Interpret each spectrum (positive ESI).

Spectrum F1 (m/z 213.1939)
S [20-100%]: 98.0958 [C6H12N+] 112.1113 [C7H14N+] 153.1374 [C9H17N2+] 213.1943 [precursor]. M [5-20%]: 96.0802 [C6H10N+] 99.0798 [C6H11O+] 113.1065 [C6H13N2+] 138.1267 [C9H16N+] 141.1263 [C9H17O+].
Result: Likely formula C12H24N2O ([M+H]+, ion C12H25N2O+). Confidence 0.75. RT 78.2 min.

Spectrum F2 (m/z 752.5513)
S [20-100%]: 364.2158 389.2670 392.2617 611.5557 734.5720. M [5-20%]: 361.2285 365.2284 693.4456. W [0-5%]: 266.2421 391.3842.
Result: Best ion formula, uncertain: C43H79NO7P+. RT 78.3 min.

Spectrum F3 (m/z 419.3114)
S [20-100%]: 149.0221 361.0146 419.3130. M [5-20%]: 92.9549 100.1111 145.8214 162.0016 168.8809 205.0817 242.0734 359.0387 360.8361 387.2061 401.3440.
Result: Low-mass fragments fit 100.1111 C6H14N+. RT 78.3 min.

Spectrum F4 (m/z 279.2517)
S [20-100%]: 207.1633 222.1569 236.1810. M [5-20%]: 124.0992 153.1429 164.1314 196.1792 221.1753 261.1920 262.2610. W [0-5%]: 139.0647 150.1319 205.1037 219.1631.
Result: Best ion formula, uncertain: C16H31N4+. This scan alone may not settle the call. Some main peaks are unassigned, so the spectrum may be mixed. RT 78.4 min.

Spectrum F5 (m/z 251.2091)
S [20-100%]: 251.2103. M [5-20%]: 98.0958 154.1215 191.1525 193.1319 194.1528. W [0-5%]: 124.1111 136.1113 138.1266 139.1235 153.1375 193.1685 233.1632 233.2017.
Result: Formula candidates: C15H27N2O+ (score 0.89, explains 74%). The first would be C15H26N2O as [M+H]+. Assuming C15H27N2O+: assigned ions: 194.1528 C12H20NO+, 193.1685 C12H21N2+, 193.1319 C11H17N2O+, 191.1525 C12H19N2+, 154.1215 C9H16NO+, 153.1375 C9H17N2+, 138.1266 C9H16N+, 136.1113 C9H14N+, 124.1111 C8H14N+, 98.0958 C6H12N+. RT 78.6 min.

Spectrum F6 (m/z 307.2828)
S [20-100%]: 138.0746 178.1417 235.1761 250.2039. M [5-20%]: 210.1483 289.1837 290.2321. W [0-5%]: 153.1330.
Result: Ion formula C18H35N4+; adduct and structure open. This scan alone may not settle the call. Some main peaks are unassigned, so the spectrum may be mixed. RT 78.8 min.

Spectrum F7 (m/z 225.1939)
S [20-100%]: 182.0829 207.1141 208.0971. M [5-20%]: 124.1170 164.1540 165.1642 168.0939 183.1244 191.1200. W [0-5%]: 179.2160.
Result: Ion formula C13H25N2O+; adduct and structure open. This scan alone may not settle the call. Some main peaks are unassigned, so the spectrum may be mixed. RT 79.2 min.

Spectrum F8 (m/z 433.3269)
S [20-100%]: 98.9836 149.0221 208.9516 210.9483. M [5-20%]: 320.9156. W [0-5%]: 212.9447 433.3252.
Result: Best ion formula, uncertain: C27H45O4+. This scan alone may not settle the call. Some main peaks are unassigned, so the spectrum may be mixed. RT 79.2 min.

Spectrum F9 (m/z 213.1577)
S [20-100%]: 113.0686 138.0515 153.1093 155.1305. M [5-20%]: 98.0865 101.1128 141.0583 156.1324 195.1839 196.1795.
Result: Ion formula C11H21N2O2+; adduct and structure open. This scan alone may not settle the call. Some main peaks are unassigned, so the spectrum may be mixed. RT 79.3 min.

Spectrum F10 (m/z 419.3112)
S [20-100%]: 149.0222 [C8H5O3+] 361.0132. M [5-20%]: 100.1122 159.8918 198.2483 198.7683 256.2581 304.9236 359.0339 360.8370. W [0-5%]: 410.3664 412.0840.
Result: Likely formula C26H42O4 ([M+H]+, ion C26H43O4+). Likely class: Benzene and substituted derivatives. This scan alone may not settle the call. Confidence 0.88. RT 79.4 min.
Possible structures for C26H42O4 [M+H]+ (probability): Diisononyl phthalate, CC(C)CCCCCCOC(=O)c1ccccc1C(=O)OCCCCCCC(C)C: 0.30 | 2-octadecoxycarbonylbenzoic acid, CCCCCCCCCCCCCCCCCCOC(=O)c1ccccc1C(=O)O: 0.05 | Octyl decyl phthalate, CCCCCCCCCCOC(=O)c1ccccc1C(=O)OCCCCCCCC: 0.04 | 2-(16-methylheptadecoxycarbonyl)benzoic acid, CC(C)CCCCCCCCCCCCCCCOC(=O)c1ccccc1C(=O)O: 0.03 | not listed: 0.58

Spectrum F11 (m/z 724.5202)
S [20-100%]: 361.2430 364.2125 [C21H33O3P+•]. M [5-20%]: 706.5962.
Result: Ion formula C41H75NO7P+; adduct and structure open. Likely class: Glycerophospholipids. This scan alone may not settle the call. Confidence 0.98. RT 79.6 min.

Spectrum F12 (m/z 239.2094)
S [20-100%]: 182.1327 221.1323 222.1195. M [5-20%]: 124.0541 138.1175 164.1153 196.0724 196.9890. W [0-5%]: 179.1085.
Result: Ion formula C14H27N2O+; adduct and structure open. This scan alone may not settle the call. Some main peaks are unassigned, so the spectrum may be mixed. RT 79.8 min.

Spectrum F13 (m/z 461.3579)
S [20-100%]: 149.0220 [C8H5O3+]. M [5-20%]: 100.1117 106.8887 226.7400 389.2480 461.3571 [precursor]. W [0-5%]: 132.1656 236.8449 260.9842 326.0667 449.4581 452.8753.
Result: Likely formula C29H48O4 ([M+H]+, ion C29H49O4+). Likely class: Benzene and substituted derivatives. This scan alone may not settle the call. Confidence 0.86. RT 79.8 min.
Possible structures for C29H48O4 [M+H]+ (probability): 1-O-decyl 2-O-undecyl benzene-1,2-dicarboxylate, CCCCCCCCCCCOC(=O)c1ccccc1C(=O)OCCCCCCCCCC: 0.13 | 2-henicosoxycarbonylbenzoic acid, CCCCCCCCCCCCCCCCCCCCCOC(=O)c1ccccc1C(=O)O: 0.08 | not listed: 0.79

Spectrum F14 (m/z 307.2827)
S [20-100%]: 98.0958 [C6H12N+] 138.1267 [C9H16N+] 153.1374 [C9H17N2+] 178.1577 [C12H20N+] 250.2258 [C15H28N3+] 307.2872. M [5-20%]: 139.1220 [C8H15N2+] 179.1527 [C11H19N2+] 193.1683 [C12H21N2+] 195.1841 [C12H23N2+] 235.2148 [C15H27N2+] 290.2569 [C18H32N3+]. W [0-5%]: 210.1945 [C12H24N3+] 218.1888 [C15H24N+].
Result: Tentatively CCC1CC(=NN=C2CC(C)(C)NC(C)(C)C2)CC(C)(C)N1 or a related isomer (C18H34N4, [M+H]+). Confidence 0.51. RT 80.0 min.
Possible structures for C18H34N4 [M+H]+ (probability): CC1(C)CC(=NN=C2CC(C)(C)NC(C)(C)C2)CC(C)(C)N1: 0.22 | CCC1CC(=NN=C2CC(C)(C)NC(C)(C)C2)CC(C)(C)N1: 0.09 | not listed: 0.69

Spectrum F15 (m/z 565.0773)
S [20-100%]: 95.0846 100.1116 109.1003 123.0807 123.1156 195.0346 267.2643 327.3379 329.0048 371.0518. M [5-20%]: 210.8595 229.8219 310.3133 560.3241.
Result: Low-mass fragments fit 123.1156 C9H15+, 109.1003 C8H13+, 100.1116 C6H14N+, 95.0846 C7H11+. RT 80.2 min.

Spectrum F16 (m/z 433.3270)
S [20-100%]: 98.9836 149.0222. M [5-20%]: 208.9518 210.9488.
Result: Best ion formula, uncertain: C27H45O4+. Some main peaks are unassigned, so the spectrum may be mixed. RT 80.4 min.

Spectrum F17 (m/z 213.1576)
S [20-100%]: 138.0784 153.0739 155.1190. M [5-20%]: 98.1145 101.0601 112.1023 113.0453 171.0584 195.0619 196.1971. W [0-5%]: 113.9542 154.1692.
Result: Ion formula C11H21N2O2+; adduct and structure open. This scan alone may not settle the call. Some main peaks are unassigned, so the spectrum may be mixed. RT 80.4 min.

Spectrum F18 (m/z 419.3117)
S [20-100%]: 149.0222 [C8H5O3+] 361.0146. M [5-20%]: 100.1120 109.1004 [C8H13+] 123.0796 [C8H11O+] 137.0555 164.9287 167.0312 180.1145 304.9255 360.8372 401.2599. W [0-5%]: 332.9046 377.0377.
Result: Tentatively Diisononyl phthalate, CC(C)CCCCCCOC(=O)c1ccccc1C(=O)OCCCCCCC(C)C or a related isomer (C26H42O4, [M+H]+). Confidence 0.53. RT 80.5 min.
Possible structures for C26H42O4 [M+H]+ (probability): Diisononyl phthalate, CC(C)CCCCCCOC(=O)c1ccccc1C(=O)OCCCCCCC(C)C: 0.24 | not listed: 0.76

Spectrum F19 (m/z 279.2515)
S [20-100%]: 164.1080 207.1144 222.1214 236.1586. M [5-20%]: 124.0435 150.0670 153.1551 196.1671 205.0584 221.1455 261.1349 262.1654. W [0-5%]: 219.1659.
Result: Best ion formula, uncertain: C16H31N4+. This scan alone may not settle the call. Some main peaks are unassigned, so the spectrum may be mixed. RT 80.5 min.

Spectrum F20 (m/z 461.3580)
S [20-100%]: 149.0221 [C8H5O3+] 389.2479. M [5-20%]: 100.1117 255.1164 283.9183. W [0-5%]: 184.7838 197.1141 239.1223 270.0964 272.9226 297.8097 317.1493 331.2522 388.3153.
Result: Likely formula C29H48O4 ([M+H]+, ion C29H49O4+). Likely class: Benzene and substituted derivatives. Confidence 0.78. RT 80.8 min.
Possible structures for C29H48O4 [M+H]+ (probability): 1-O-decyl 2-O-undecyl benzene-1,2-dicarboxylate, CCCCCCCCCCCOC(=O)c1ccccc1C(=O)OCCCCCCCCCC: 0.20 | 2-henicosoxycarbonylbenzoic acid, CCCCCCCCCCCCCCCCCCCCCOC(=O)c1ccccc1C(=O)O: 0.07 | not listed: 0.73

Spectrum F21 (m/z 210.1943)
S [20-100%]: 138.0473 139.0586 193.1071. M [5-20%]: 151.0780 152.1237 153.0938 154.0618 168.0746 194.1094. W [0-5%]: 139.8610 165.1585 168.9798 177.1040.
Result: Ion formula C12H24N3+; adduct and structure open. This scan alone may not settle the call. Some main peaks are unassigned, so the spectrum may be mixed. RT 80.8 min.

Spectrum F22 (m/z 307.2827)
S [20-100%]: 98.0958 [C6H12N+] 138.1267 [C9H16N+] 153.1375 [C9H17N2+] 178.1577 [C12H20N+] 250.2258 [C15H28N3+]. M [5-20%]: 179.1528 [C11H19N2+] 193.1683 [C12H21N2+] 195.1841 [C12H23N2+] 235.2149 [C15H27N2+] 290.2570 [C18H32N3+]. W [0-5%]: 139.1221 [C8H15N2+] 218.1883 [C15H24N+].
Result: Tentatively CCC1CC(=NN=C2CC(C)(C)NC(C)(C)C2)CC(C)(C)N1 or a related isomer (C18H34N4, [M+H]+). Confidence 0.51. RT 81.1 min.
Possible structures for C18H34N4 [M+H]+ (probability): CC1(C)CC(=NN=C2CC(C)(C)NC(C)(C)C2)CC(C)(C)N1: 0.22 | CCC1CC(=NN=C2CC(C)(C)NC(C)(C)C2)CC(C)(C)N1: 0.09 | not listed: 0.69

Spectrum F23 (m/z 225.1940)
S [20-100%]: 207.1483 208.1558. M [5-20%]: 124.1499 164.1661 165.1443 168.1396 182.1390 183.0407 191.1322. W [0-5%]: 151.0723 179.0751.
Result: Ion formula C13H25N2O+; adduct and structure open. This scan alone may not settle the call. Some main peaks are unassigned, so the spectrum may be mixed. RT 81.4 min.

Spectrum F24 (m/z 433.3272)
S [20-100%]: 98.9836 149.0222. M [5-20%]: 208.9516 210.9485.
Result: Best ion formula, uncertain: C27H45O4+. Some main peaks are unassigned, so the spectrum may be mixed. RT 81.4 min.

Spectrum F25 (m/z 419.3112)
S [20-100%]: 149.0220 [C8H5O3+] 360.8374 361.0136. M [5-20%]: 100.1112 109.1005 [C8H13+] 123.0796 [C8H11O+] 137.0556 157.1577 [C10H21O+] 286.2493 304.9231 359.0365 419.3158 [precursor]. W [0-5%]: 113.0591 [C6H9O2+] 359.8678.
Result: Tentatively Diisononyl phthalate, CC(C)CCCCCCOC(=O)c1ccccc1C(=O)OCCCCCCC(C)C or a related isomer (C26H42O4, [M+H]+). Confidence 0.54. RT 81.5 min.
Possible structures for C26H42O4 [M+H]+ (probability): Diisononyl phthalate, CC(C)CCCCCCOC(=O)c1ccccc1C(=O)OCCCCCCC(C)C: 0.24 | not listed: 0.76

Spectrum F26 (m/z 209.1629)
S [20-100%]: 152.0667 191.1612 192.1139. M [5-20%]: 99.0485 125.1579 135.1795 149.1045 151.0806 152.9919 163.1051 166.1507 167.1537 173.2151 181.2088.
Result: Ion formula C12H21N2O+; adduct and structure open. This scan alone may not settle the call. Some main peaks are unassigned, so the spectrum may be mixed. RT 81.8 min.

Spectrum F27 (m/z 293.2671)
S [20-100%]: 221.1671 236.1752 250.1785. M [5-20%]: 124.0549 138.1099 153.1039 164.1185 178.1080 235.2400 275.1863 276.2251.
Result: Ion formula C17H33N4+; adduct and structure open. This scan alone may not settle the call. Some main peaks are unassigned, so the spectrum may be mixed. RT 81.9 min.

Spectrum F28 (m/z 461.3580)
S [20-100%]: 149.0222 [C8H5O3+]. M [5-20%]: 100.1114 195.0987 203.0925 255.1192 303.9983 322.9377 389.2480. W [0-5%]: 95.0844 [C7H11+] 150.9406 153.1605 182.8768.
Result: Likely formula C29H48O4 ([M+H]+, ion C29H49O4+). Likely class: Benzene and substituted derivatives. Confidence 0.88. RT 81.9 min.
Possible structures for C29H48O4 [M+H]+ (probability): 1-O-decyl 2-O-undecyl benzene-1,2-dicarboxylate, CCCCCCCCCCCOC(=O)c1ccccc1C(=O)OCCCCCCCCCC: 0.16 | 2-henicosoxycarbonylbenzoic acid, CCCCCCCCCCCCCCCCCCCCCOC(=O)c1ccccc1C(=O)O: 0.10 | 2-O-heptan-2-yl 1-O-tetradecyl benzene-1,2-dicarboxylate, CCCCCCCCCCCCCCOC(=O)c1ccccc1C(=O)OC(C)CCCCC: 0.03 | not listed: 0.71

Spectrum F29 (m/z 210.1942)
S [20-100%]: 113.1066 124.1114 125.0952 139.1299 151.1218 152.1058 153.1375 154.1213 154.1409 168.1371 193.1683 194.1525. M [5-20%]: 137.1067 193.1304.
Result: Ion formula C12H24N3+; adduct and structure open. This scan alone may not settle the call. Some main peaks are unassigned, so the spectrum may be mixed. RT 82.0 min.

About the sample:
Organism: Mus musculus
Sample: strain: C57BL/6J; method: LC-MS/MS lipidomics, HSS T3 column, Velos Orbitrap, positive mode; material: lung
Title: Lipidomics reveals dramatic lipid compositional changes in the maturing postnatal lung
